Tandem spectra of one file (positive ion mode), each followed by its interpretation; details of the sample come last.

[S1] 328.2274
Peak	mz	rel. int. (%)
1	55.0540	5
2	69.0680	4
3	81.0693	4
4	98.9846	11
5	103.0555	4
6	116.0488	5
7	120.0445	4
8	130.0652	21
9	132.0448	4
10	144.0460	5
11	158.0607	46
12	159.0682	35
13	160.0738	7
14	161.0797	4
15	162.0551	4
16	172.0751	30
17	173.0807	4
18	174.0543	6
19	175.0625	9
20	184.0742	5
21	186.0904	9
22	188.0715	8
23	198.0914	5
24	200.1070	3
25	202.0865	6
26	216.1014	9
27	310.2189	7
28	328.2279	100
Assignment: C21H30NO2+; most likely C21H29NO2 as [M+H]+. No structure assigned. RT = 16.4 min.
Possible structures for C21H29NO2 [M+H]+ (probability): CCCCCCCCCCC=Cc1cc(=O)c2ccccc2n1O (in silico) (0.06); 1-hydroxy-3-methyl-2-[(E)-undec-2-enyl]quinolin-4-one, CCCCCCCCC=CCc1c(C)c(=O)c2ccccc2n1O (0.05); not listed (0.89)

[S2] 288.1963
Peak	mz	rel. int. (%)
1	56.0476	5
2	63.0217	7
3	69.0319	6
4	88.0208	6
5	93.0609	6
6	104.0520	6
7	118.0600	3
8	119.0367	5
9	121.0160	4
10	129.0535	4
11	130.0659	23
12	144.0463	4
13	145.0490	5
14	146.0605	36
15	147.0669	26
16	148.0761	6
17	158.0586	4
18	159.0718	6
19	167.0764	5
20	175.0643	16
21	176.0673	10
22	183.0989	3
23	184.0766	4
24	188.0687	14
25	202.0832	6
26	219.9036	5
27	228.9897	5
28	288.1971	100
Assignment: Ion formula C18H26NO2+; adduct and structure open. RT = 16.6 min

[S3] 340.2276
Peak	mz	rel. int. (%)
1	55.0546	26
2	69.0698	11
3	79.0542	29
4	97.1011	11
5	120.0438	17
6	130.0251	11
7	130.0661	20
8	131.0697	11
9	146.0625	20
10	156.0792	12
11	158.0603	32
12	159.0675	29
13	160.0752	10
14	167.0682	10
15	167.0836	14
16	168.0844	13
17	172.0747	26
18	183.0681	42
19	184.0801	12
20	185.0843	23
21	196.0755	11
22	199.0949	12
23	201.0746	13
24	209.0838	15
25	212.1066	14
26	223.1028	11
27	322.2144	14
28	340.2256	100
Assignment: Low-mass fragments fit 79.0542 C6H7+, 69.0698 C5H9+, 55.0546 C4H7+. RT = 16.6 min

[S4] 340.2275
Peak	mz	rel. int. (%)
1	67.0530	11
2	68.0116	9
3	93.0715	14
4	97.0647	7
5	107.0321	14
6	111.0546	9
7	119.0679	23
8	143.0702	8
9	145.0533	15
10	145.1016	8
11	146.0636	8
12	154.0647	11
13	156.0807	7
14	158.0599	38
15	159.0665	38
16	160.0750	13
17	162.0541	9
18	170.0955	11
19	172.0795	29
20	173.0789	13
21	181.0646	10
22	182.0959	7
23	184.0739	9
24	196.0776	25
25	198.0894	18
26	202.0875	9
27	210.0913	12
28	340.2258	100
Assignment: Ion formula C22H30NO2+; adduct and structure open. RT = 16.6 min

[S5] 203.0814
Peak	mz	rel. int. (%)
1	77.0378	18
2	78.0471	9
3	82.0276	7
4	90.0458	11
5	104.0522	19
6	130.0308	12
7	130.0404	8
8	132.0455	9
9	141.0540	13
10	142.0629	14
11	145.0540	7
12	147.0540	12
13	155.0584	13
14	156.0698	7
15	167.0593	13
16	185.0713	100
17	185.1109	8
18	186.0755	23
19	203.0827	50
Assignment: Neutral losses: H2O to 185.0713. Tentatively Vasicinone, O=c1c2ccccc2nc2n1CCC2O or a related isomer (C11H10N2O2, [M+H]+). RT = 16.4 min.
Possible structures for C11H10N2O2 [M+H]+ (probability): Vasicinone, O=c1c2ccccc2nc2n1CCC2O (0.43); not listed (0.57)

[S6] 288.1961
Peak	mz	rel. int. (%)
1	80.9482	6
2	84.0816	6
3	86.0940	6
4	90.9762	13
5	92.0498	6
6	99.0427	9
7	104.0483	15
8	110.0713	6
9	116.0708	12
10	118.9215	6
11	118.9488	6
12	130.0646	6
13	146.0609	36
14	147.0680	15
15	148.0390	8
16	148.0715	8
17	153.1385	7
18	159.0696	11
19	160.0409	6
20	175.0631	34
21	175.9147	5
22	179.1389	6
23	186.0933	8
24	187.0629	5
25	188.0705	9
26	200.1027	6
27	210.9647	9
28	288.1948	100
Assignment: Ion formula C18H26NO2+; adduct and structure open. RT = 16.4 min

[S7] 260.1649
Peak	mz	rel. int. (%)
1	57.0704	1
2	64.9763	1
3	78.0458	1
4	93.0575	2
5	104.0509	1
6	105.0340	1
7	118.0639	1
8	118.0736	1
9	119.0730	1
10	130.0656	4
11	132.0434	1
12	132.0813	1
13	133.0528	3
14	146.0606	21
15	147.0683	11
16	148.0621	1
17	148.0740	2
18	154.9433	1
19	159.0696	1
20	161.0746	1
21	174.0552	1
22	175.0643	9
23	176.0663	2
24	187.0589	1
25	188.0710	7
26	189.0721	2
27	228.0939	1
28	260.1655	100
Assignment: [M+H]+ of C16H21NO2, probably 2-heptyl-3-hydroxy-4(1H)-Quinolone, CCCCCCCc1nc2ccccc2c(O)c1O. Class: Quinolines and derivatives. RT = 16.5 min.
Possible structures for C16H21NO2 [M+H]+ (probability): 2-heptyl-3-hydroxy-4(1H)-Quinolone, CCCCCCCc1nc2ccccc2c(O)c1O (0.70); not listed (0.30)

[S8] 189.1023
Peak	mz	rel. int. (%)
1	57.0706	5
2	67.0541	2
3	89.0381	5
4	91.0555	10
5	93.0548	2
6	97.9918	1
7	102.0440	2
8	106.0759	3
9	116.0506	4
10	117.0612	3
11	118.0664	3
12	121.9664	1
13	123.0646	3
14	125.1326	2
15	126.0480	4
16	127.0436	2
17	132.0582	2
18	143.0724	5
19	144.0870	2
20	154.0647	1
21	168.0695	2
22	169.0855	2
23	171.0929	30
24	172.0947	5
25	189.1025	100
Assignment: Neutral losses: H2O to 171.0929. C11H13N2O+; most likely C11H12N2O as [M+H]+. No structure assigned. RT = 16.6 min

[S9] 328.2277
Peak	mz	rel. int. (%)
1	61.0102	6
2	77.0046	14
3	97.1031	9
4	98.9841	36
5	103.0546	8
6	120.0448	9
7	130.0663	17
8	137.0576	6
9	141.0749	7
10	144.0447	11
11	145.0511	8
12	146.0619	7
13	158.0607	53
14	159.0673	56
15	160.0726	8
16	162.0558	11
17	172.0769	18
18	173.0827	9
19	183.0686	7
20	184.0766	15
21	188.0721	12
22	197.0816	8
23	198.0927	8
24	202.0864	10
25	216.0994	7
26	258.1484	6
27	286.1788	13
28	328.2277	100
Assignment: Ion formula C21H30NO2+; adduct and structure open. This scan alone may not settle the call. RT = 16.4 min

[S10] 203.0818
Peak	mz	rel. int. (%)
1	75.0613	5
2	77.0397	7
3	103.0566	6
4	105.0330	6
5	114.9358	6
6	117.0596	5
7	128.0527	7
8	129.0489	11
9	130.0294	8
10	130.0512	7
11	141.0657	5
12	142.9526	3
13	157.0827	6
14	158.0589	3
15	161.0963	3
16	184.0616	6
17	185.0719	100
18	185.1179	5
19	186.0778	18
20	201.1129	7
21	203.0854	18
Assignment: Neutral losses: H2O to 185.0719. [M+H]+ of C11H10N2O2, probably Vasicinone, O=c1c2ccccc2nc2n1CCC2O. This scan alone may not settle the call. RT = 16.4 min.
Possible structures for C11H10N2O2 [M+H]+ (probability): Vasicinone, O=c1c2ccccc2nc2n1CCC2O (0.82); not listed (0.18)

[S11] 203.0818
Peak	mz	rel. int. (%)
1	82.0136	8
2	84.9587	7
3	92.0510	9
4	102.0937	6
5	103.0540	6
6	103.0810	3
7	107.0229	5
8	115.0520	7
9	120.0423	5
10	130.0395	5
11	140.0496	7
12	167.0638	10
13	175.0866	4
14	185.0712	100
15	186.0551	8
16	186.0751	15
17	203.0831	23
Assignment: Neutral losses: H2O to 185.0712. [M+H]+ of C11H10N2O2, probably Vasicinone, O=c1c2ccccc2nc2n1CCC2O. Class: Diazanaphthalenes. This scan alone may not settle the call. RT = 16.6 min.
Possible structures for C11H10N2O2 [M+H]+ (probability): Vasicinone, O=c1c2ccccc2nc2n1CCC2O (0.81); not listed (0.19)

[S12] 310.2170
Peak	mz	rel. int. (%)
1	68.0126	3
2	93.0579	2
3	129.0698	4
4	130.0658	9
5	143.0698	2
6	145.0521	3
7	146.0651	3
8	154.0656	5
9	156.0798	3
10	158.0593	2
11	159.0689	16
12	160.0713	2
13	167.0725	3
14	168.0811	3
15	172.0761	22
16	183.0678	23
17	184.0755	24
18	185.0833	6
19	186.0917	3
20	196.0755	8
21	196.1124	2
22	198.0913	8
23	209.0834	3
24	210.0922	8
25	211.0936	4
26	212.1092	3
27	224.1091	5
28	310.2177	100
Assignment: Low-mass fragments fit 130.0658 C9H8N+, 129.0698 C10H9+, 68.0126 C3H2NO+. Tentative formulas, best first: C21H28NO+ (75% of fragment height). If right, neutral C21H27NO, [M+H]+. RT = 16.6 min

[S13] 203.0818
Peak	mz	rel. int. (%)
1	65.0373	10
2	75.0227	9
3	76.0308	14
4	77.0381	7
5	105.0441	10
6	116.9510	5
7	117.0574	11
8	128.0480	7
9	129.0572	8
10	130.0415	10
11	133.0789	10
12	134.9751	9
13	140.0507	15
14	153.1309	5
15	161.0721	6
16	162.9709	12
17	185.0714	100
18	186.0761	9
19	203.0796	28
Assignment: Neutral losses: H2O to 185.0714. C11H11N2O2+; most likely C11H10N2O2 as [M+H]+. No structure assigned. RT = 16.6 min.
Possible structures for C11H10N2O2 [M+H]+ (probability): Vasicinone, O=c1c2ccccc2nc2n1CCC2O (0.43); 2-(4-methyl-5-oxo-4H-pyrazol-1-yl)benzaldehyde, CC1C=NN(c2ccccc2C=O)C1=O (0.04); 3-acetyl-2-amino-1H-quinolin-4-one, CC(=O)c1c(N)[nH]c2ccccc2c1=O (0.03); not listed (0.50)

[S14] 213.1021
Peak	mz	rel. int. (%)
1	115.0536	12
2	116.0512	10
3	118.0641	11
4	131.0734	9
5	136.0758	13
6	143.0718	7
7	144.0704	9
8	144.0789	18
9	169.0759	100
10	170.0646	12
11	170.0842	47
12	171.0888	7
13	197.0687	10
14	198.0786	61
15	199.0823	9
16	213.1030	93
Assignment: Tentatively Harmine, COc1ccc2c(c1)[nH]c1c(C)nccc12 or a related isomer (C13H12N2O, [M+H]+). This scan alone may not settle the call. RT = 16.4 min.
Possible structures for C13H12N2O [M+H]+ (probability): Harmine, COc1ccc2c(c1)[nH]c1c(C)nccc12 (0.35); 6-Methoxyharman, COc1ccc2[nH]c3c(C)nccc3c2c1 (0.16); 7-methoxy-1-methyl-2H-pyrido[3,4-b]indole, COc1ccc2c3cc[nH]c(C)c-3nc2c1 (0.06); 7-methoxy-1-methyl-5H-pyrido[4,3-b]indole, COc1ccc2c(c1)[nH]c1ccnc(C)c12 (0.03); not listed (0.40)

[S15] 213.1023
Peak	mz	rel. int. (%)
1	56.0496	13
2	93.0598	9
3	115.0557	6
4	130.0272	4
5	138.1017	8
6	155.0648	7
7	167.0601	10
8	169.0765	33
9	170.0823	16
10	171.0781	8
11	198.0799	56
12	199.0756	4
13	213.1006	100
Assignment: Neutral losses: C2H6O to 167.0601. Tentative formulas, best first: C13H13N2O+ (48% of fragment height). If right, neutral C13H12N2O, [M+H]+. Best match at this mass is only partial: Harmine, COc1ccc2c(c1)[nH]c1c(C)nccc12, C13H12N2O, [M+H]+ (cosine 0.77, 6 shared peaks). RT = 16.6 min

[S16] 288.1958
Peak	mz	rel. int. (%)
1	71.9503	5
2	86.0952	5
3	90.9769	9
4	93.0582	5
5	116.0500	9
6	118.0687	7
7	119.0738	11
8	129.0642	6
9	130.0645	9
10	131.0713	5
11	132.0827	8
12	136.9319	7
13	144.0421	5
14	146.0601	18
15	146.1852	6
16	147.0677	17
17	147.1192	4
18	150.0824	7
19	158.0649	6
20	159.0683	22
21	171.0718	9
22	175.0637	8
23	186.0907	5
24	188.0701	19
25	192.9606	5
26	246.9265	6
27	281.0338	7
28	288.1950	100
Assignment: Ion formula C18H26NO2+; adduct and structure open. RT = 16.4 min

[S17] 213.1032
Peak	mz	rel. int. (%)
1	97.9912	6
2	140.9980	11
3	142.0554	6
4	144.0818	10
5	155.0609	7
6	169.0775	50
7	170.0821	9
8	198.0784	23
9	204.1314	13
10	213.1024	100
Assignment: Ion formula C13H13N2O+; adduct and structure open. This scan alone may not settle the call. RT = 16.4 min

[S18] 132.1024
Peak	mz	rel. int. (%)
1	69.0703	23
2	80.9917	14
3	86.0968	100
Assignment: Neutral losses: CH2O2 to 86.0968. C6H14NO2+; most likely C6H13NO2 as [M+H]+. No structure assigned. RT = 16.5 min.
Possible structures for C6H13NO2 [M+H]+ (probability): Isoleucine, CCC(C)C(N)C(=O)O (0.30); Leucine, CC(C)CC(N)C(=O)O (0.10); Norleucine, CCCCC(N)C(=O)O (0.04); not listed (0.56)

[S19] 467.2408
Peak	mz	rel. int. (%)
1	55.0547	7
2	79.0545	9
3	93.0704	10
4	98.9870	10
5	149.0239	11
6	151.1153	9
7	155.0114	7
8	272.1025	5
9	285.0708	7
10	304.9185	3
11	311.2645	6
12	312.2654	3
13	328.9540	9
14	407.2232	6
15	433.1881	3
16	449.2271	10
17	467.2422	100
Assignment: Ion formula probably C26H36NaO6+. RT = 16.5 min

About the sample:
Organism: Pseudomonas aeruginosa
Mass spectrometer: timsTOF Pro
Study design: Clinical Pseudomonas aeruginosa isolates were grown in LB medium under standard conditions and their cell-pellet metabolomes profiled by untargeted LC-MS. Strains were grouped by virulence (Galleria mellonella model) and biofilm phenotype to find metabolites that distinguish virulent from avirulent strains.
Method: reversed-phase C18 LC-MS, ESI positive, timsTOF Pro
Material: bacterial cell pellet
Extract: methanol
Medium: LB medium
Strain: isolate MHH16563
Time: grown to OD600 about 2
Study: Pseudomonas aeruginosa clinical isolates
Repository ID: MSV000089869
